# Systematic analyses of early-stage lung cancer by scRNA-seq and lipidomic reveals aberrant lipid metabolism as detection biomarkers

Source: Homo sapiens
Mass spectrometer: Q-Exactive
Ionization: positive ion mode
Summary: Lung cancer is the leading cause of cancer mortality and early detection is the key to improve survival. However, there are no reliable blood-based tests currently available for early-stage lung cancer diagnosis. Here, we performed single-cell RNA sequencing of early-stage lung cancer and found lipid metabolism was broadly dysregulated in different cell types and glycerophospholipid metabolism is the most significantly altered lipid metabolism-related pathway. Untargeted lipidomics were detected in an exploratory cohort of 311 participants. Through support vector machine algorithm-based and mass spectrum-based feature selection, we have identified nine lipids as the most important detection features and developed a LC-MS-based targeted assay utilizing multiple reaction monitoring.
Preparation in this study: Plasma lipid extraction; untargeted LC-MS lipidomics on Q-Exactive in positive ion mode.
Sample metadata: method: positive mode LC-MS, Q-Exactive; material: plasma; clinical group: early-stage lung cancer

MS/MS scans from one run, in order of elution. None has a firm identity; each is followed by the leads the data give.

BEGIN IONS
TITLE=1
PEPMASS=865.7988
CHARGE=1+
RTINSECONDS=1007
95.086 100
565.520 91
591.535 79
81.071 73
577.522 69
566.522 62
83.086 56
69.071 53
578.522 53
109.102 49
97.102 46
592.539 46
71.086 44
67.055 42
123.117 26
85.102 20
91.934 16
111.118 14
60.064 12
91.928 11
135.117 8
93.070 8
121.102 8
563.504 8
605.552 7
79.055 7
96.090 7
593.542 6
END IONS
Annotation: Tentative composition C54H106NO6+.

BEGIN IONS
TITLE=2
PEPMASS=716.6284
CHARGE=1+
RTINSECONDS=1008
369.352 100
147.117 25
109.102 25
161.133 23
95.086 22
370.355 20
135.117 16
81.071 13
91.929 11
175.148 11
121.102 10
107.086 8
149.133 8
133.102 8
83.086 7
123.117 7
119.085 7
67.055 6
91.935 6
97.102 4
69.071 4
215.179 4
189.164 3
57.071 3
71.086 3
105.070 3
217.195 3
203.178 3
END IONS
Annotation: Tentatively the lipid CE 22:5 (C49H78O2, [M+NH4]+).
Peaks: 67.055: C5H7+; 81.071: C6H9+; 83.086: C6H11+; 95.086: C7H11+; 97.102: C7H13+; 107.086: C8H11+; 109.102: C8H13+; 119.085: C9H11+; 121.102: C9H13+; 123.117: C9H15+; 133.102: C10H13+; 135.117: C10H15+; 147.117: C11H15+; 149.133: C11H17+; 161.133: C12H17+; 175.148: C13H19+; 369.352: C27H45+

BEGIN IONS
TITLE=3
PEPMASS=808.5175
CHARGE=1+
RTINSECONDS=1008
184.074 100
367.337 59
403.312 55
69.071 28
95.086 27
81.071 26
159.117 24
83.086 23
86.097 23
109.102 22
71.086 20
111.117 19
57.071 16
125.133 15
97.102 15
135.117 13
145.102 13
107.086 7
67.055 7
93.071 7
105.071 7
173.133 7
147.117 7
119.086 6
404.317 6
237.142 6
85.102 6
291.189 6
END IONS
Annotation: Fragments with one fitting formula: 145.102 C11H13+, 135.117 C10H15+, 125.133 C9H17+, 119.086 C9H11+, 111.117 C8H15+, 109.102 C8H13+, 107.086 C8H11+, 105.071 C8H9+, 97.102 C7H13+, 95.086 C7H11+, 93.071 C7H9+, 86.097 C5H12N+, 85.102 C6H13+, 83.086 C6H11+, 81.071 C6H9+, 71.086 C5H11+, 69.071 C5H9+, 67.055 C5H7+, 57.071 C4H9+.
